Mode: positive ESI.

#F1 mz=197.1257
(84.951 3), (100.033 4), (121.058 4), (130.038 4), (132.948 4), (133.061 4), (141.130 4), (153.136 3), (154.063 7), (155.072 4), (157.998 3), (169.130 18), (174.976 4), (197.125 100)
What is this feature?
Best ion formula, uncertain: C5H17N4O4+. Possibly formed in the source. It comes off at 2.1 min.

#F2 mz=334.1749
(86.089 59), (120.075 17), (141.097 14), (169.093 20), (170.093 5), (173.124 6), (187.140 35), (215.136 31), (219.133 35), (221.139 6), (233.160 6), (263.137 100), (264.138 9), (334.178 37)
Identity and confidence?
Composition C17H24N3O4+; not identified further. This scan alone may not settle the call. Much of the strong signal is not assigned to this ion. It comes off at 2.3 min.

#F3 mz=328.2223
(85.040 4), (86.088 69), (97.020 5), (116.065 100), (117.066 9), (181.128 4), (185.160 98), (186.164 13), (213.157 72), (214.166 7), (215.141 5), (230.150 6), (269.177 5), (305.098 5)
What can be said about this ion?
Composition C16H30N3O4+; not identified further. This scan alone may not settle the call. Much of the strong signal is not assigned to this ion. It comes off at 1.9 min.

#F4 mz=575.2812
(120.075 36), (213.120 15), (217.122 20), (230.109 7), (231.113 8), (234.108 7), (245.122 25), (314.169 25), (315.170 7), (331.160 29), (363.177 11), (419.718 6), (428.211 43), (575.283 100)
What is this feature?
[M+H]+ of C27H38N6O8; a weak lead is NC(=O)CCC(NC(=O)C1CCCN1C(=O)C1CCCN1C(=O)C(N)Cc1ccccc1)C(=O)NC(CO)C(=O)O or something close to it. Class: Polypeptides. This scan alone may not settle the call. It comes off at 2.2 min.
Possible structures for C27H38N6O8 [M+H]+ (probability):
  NC(=O)CCC(NC(=O)C1CCCN1C(=O)C1CCCN1C(=O)C(N)Cc1ccccc1)C(=O)NC(CO)C(=O)O: 0.70
  none of these: 0.30

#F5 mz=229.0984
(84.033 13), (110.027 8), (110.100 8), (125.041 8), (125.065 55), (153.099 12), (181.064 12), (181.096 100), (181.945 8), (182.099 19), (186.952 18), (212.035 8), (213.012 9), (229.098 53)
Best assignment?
Composition C10H17N2O2S+; not identified further. This scan alone may not settle the call. It comes off at 1.9 min.

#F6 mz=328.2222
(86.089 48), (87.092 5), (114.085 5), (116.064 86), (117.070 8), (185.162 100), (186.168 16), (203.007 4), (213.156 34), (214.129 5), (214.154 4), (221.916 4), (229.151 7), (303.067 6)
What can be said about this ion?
Composition C16H30N3O4+; not identified further. This scan alone may not settle the call. Much of the strong signal is not assigned to this ion. It comes off at 1.9 min.

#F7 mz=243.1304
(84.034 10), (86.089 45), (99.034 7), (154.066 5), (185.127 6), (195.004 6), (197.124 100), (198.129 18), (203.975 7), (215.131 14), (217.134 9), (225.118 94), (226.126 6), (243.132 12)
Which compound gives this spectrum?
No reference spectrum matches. No confident formula. Losses from the precursor: H2O to 225.118, CH2O2 to 197.124. It comes off at 1.9 min.

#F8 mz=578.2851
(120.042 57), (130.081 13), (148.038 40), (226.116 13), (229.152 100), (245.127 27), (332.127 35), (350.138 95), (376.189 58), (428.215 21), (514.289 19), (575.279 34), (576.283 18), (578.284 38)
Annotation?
Likely formula C24H43N5O9S ([M+H]+, ion C24H44N5O9S+). It comes off at 2.1 min.

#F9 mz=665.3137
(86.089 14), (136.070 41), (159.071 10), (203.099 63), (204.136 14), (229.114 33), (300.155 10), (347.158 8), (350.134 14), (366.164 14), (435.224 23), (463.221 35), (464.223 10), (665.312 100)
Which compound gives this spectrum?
Likely formula C30H44N6O11 ([M+H]+, ion C30H45N6O11+). Class: Polypeptides. This scan alone may not settle the call. It comes off at 2.3 min.

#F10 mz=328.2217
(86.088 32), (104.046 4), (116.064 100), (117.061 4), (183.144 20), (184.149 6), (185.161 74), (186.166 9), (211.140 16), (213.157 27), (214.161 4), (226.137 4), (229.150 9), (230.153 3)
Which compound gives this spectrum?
Best ion formula, uncertain: C16H30N3O4+. This scan alone may not settle the call. Much of the strong signal is not assigned to this ion. It comes off at 2.1 min.

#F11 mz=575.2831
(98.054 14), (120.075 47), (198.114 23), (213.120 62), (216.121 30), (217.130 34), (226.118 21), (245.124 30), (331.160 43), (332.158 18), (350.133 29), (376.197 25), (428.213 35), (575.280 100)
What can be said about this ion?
[M+H]+ of C27H38N6O8; a weak lead is NC(=O)CCC(NC(=O)C1CCCN1C(=O)C1CCCN1C(=O)C(N)Cc1ccccc1)C(=O)NC(CO)C(=O)O or something close to it. It comes off at 2.1 min.
Possible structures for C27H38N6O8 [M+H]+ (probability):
  NC(=O)CCC(NC(=O)C1CCCN1C(=O)C1CCCN1C(=O)C(N)Cc1ccccc1)C(=O)NC(CO)C(=O)O: 0.67
  none of these: 0.33

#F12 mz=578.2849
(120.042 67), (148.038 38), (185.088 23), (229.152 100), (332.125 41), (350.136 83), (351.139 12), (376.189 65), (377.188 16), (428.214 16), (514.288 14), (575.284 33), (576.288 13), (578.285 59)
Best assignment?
Likely formula C24H43N5O9S ([M+H]+, ion C24H44N5O9S+). It comes off at 2.1 min.

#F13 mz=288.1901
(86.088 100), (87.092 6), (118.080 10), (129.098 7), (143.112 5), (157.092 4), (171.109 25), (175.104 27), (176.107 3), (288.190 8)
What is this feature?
Best ion formula, uncertain: C13H26N3O4+. This scan alone may not settle the call. Much of the strong signal is not assigned to this ion. It comes off at 2.1 min.

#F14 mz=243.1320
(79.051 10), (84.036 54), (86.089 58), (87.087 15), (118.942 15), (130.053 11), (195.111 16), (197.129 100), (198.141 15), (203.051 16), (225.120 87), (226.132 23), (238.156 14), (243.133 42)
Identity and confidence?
Composition C11H19N2O4+; not identified further. This scan alone may not settle the call. It comes off at 2.0 min.

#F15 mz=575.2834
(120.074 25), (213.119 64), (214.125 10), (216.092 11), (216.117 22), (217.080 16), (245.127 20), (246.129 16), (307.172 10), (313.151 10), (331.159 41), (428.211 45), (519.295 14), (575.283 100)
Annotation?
[M+H]+ of C27H38N6O8; a weak lead is NC(=O)CCC(NC(=O)C1CCCN1C(=O)C1CCCN1C(=O)C(N)Cc1ccccc1)C(=O)NC(CO)C(=O)O or something close to it. Class: Polypeptides. This scan alone may not settle the call. It comes off at 2.1 min.
Possible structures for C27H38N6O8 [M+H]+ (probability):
  NC(=O)CCC(NC(=O)C1CCCN1C(=O)C1CCCN1C(=O)C(N)Cc1ccccc1)C(=O)NC(CO)C(=O)O: 0.70
  none of these: 0.30

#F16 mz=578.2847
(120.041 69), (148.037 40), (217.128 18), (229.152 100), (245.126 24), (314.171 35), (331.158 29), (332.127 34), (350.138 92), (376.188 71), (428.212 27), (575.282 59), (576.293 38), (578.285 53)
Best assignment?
Likely formula C24H43N5O9S ([M+H]+, ion C24H44N5O9S+). It comes off at 2.2 min.
Possible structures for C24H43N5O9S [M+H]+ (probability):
  CC(C)CC(NC(=O)C1CCCN1C(=O)C(CCS(C)=O)NC(=O)C(NC(=O)C(N)C(C)O)C(C)O)C(=O)O (in silico): 0.07
  CCC(C)C(NC(=O)C1CCCN1C(=O)C(CCS(C)=O)NC(=O)C(NC(=O)C(N)C(C)O)C(C)O)C(=O)O (in silico): 0.03
  none of these: 0.90

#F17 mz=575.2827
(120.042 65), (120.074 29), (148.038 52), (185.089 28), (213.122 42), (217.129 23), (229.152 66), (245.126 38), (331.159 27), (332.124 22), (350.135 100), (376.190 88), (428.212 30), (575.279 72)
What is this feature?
[M+H]+ of C27H38N6O8; a weak lead is NC(=O)CCC(NC(=O)C1CCCN1C(=O)C1CCCN1C(=O)C(N)Cc1ccccc1)C(=O)NC(CO)C(=O)O or something close to it. Class: Polypeptides. This scan alone may not settle the call. It comes off at 2.1 min.
Possible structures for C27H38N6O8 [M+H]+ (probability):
  NC(=O)CCC(NC(=O)C1CCCN1C(=O)C1CCCN1C(=O)C(N)Cc1ccccc1)C(=O)NC(CO)C(=O)O: 0.69
  none of these: 0.31

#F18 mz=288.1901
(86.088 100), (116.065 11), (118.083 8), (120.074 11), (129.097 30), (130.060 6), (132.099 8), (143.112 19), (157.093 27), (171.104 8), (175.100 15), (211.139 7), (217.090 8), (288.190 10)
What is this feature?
Best ion formula, uncertain: C13H26N3O4+. This scan alone may not settle the call. Much of the strong signal is not assigned to this ion. It comes off at 2.1 min.

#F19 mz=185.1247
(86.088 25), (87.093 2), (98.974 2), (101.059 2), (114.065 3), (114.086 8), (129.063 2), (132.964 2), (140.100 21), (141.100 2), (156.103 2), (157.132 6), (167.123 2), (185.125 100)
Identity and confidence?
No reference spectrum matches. No confident formula. Small ions: 114.065 C4H8N3O+. It comes off at 2.1 min.

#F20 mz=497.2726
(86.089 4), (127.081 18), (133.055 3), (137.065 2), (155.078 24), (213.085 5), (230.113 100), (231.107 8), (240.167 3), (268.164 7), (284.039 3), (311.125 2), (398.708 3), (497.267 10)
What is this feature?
[M+H]+ of C22H36N6O7; a weak lead is CCC(C)C(NC(=O)C1CCCN1C(=O)CN)C(=O)N1CCCC1C(=O)NC(CC(N)=O)C(=O)O or something close to it. It comes off at 2.0 min.
Possible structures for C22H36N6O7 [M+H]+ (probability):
  CCC(C)C(NC(=O)C1CCCN1C(=O)CN)C(=O)N1CCCC1C(=O)NC(CC(N)=O)C(=O)O: 0.10
  CCC(C)C(NC(=O)CNC(=O)C1CCCN1)C(=O)N1CCCC1C(=O)NC(CC(N)=O)C(=O)O (in silico): 0.03
  none of these: 0.87

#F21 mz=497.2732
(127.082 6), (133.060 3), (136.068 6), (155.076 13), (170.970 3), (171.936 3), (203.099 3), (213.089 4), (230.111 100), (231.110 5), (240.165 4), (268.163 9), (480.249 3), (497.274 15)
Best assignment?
[M+H]+ of C22H36N6O7; a weak lead is CCC(C)C(NC(=O)C1CCCN1C(=O)CN)C(=O)N1CCCC1C(=O)NC(CC(N)=O)C(=O)O or something close to it. Class: Polypeptides. It comes off at 2.0 min.
Possible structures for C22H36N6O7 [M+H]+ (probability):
  CCC(C)C(NC(=O)C1CCCN1C(=O)CN)C(=O)N1CCCC1C(=O)NC(CC(N)=O)C(=O)O: 0.10
  CCC(C)C(NC(=O)CNC(=O)C1CCCN1)C(=O)N1CCCC1C(=O)NC(CC(N)=O)C(=O)O (in silico): 0.03
  none of these: 0.87

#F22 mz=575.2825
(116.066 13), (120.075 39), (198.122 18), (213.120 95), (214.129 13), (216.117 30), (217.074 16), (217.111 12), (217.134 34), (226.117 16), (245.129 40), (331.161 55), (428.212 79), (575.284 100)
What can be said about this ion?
[M+H]+ of C27H38N6O8; a weak lead is NC(=O)CCC(NC(=O)C1CCCN1C(=O)C1CCCN1C(=O)C(N)Cc1ccccc1)C(=O)NC(CO)C(=O)O or something close to it. It comes off at 2.1 min.
Possible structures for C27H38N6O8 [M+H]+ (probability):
  NC(=O)CCC(NC(=O)C1CCCN1C(=O)C1CCCN1C(=O)C(N)Cc1ccccc1)C(=O)NC(CO)C(=O)O: 0.66
  none of these: 0.34

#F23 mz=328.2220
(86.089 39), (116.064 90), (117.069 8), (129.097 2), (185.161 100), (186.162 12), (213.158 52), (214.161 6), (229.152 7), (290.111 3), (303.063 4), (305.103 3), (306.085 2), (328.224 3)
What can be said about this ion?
Composition C16H30N3O4+; not identified further. This scan alone may not settle the call. It comes off at 1.9 min.

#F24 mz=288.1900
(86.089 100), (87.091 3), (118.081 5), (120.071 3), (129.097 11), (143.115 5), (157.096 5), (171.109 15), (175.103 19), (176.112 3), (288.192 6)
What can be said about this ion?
Best ion formula, uncertain: C13H26N3O4+. This scan alone may not settle the call. Much of the strong signal is not assigned to this ion. It comes off at 2.1 min.

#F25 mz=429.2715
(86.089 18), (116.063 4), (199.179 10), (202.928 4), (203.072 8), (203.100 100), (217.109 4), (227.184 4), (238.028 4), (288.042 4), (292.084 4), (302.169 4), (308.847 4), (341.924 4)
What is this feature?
Best ion formula, uncertain: C20H37N4O6+. This scan alone may not settle the call. It comes off at 2.0 min.

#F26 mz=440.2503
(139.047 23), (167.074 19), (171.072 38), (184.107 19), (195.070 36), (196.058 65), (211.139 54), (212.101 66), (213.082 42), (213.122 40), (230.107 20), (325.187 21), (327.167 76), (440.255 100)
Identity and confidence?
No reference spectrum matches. No confident formula. It comes off at 2.1 min.

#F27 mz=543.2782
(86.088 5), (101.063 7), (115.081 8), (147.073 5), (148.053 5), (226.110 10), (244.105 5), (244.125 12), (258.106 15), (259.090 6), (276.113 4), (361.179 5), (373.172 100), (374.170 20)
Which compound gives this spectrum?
Likely formula C23H38N6O9 ([M+H]+, ion C23H39N6O9+). This scan alone may not settle the call. It comes off at 2.0 min.

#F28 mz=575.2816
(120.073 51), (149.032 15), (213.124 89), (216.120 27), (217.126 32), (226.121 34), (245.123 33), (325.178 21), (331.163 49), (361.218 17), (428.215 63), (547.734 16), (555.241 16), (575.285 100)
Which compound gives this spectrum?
Likely formula C27H38N6O8 ([M+H]+, ion C27H39N6O8+). This scan alone may not settle the call. It comes off at 2.0 min.
Possible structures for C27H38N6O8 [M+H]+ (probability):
  NC(=O)CCC(NC(=O)C1CCCN1C(=O)C1CCCN1C(=O)C(N)Cc1ccccc1)C(=O)NC(CO)C(=O)O: 0.29
  none of these: 0.71

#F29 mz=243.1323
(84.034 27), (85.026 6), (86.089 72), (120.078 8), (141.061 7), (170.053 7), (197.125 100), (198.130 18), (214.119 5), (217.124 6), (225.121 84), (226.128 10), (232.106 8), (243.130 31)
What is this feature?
Composition C11H19N2O4+; not identified further. This scan alone may not settle the call. It comes off at 2.0 min.

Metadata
Source given for the study: Homo sapiens
Mass spectrometer: maXis
Run details: medium: tryptic soy broth; extract: SPE, 100% methanol elution; strain: Actinomyces sp. F0332; material: culture supernatant; method: C18 reverse phase, positive ESI, maXis Impact HD; setting: aerobic
Project: HMP cultures full set
Keywords: bacteria, cultures, gut
